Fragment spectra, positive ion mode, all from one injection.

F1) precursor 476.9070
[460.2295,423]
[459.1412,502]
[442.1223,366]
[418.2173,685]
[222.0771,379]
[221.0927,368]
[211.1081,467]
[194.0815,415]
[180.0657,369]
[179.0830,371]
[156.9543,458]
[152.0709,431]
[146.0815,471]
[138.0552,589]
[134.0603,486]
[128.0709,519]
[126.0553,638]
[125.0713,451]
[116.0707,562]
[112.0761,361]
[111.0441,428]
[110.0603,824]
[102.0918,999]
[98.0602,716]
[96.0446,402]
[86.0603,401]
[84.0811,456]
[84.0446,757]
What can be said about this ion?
Likely inorganic or metal-containing ion. A better scan would help confirm this. Eluted at 0.7 min.

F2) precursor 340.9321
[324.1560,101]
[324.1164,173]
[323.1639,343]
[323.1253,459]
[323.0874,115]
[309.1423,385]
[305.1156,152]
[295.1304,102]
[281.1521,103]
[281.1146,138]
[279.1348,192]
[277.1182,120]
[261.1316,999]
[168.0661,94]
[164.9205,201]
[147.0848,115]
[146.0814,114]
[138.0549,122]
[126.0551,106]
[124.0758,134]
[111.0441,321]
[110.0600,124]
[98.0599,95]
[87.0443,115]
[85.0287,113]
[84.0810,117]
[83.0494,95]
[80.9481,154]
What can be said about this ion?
Likely inorganic or metal-containing ion. A better scan would help confirm this. Eluted at 0.6 min.

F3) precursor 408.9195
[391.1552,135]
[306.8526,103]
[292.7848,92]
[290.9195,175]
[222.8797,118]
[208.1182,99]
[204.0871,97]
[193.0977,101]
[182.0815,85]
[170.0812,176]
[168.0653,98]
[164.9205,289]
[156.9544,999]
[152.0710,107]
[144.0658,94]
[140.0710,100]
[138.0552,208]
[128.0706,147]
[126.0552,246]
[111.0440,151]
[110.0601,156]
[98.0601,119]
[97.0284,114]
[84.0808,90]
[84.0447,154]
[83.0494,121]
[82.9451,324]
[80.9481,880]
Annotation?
Likely inorganic or metal-containing ion. A better scan would help confirm this. Eluted at 0.6 min.

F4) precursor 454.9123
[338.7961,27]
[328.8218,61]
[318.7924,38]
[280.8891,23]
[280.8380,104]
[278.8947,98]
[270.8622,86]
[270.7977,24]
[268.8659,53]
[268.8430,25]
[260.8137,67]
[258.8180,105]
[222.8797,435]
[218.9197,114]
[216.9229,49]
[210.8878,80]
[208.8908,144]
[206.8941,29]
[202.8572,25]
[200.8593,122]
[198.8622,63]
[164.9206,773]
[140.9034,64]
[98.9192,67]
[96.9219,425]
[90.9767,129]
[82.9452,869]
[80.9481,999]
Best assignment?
Likely inorganic or metal-containing ion. Eluted at 0.6 min.

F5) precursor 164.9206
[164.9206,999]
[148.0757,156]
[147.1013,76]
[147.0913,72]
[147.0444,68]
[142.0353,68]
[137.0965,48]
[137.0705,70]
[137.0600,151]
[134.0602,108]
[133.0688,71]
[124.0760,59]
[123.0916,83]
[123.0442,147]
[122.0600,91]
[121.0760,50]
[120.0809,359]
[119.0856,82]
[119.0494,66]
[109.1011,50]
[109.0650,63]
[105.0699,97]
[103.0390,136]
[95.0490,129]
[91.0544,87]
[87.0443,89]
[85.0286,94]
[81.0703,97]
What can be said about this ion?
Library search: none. No confident formula. Eluted at 0.7 min.

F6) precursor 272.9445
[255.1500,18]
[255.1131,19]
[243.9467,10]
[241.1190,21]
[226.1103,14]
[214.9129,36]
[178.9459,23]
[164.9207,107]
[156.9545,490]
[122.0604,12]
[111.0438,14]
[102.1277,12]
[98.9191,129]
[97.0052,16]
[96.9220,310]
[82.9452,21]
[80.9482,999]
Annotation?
Likely inorganic or metal-containing ion. Eluted at 0.6 min.

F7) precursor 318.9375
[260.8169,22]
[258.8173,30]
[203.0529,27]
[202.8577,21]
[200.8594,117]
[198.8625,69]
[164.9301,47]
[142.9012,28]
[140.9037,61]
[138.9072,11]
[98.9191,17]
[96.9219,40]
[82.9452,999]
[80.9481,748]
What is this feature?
Likely inorganic or metal-containing ion. Eluted at 0.6 min.

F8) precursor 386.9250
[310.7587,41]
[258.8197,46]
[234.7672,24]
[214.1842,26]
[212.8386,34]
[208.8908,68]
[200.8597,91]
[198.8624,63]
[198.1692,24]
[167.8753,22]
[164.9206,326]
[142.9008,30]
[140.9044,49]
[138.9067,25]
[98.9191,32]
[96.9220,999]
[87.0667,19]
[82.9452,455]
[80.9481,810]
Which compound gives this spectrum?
Likely inorganic or metal-containing ion. Eluted at 0.6 min.

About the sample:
Source given for the study: Ocean Environmental Samples
Acquired on: Q Exactive
Study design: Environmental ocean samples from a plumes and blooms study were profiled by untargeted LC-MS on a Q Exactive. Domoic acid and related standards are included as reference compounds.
Sample: method: Q Exactive LC-MS
Project: 220420 PlumesBlooms EnvMetabOrbi
Repository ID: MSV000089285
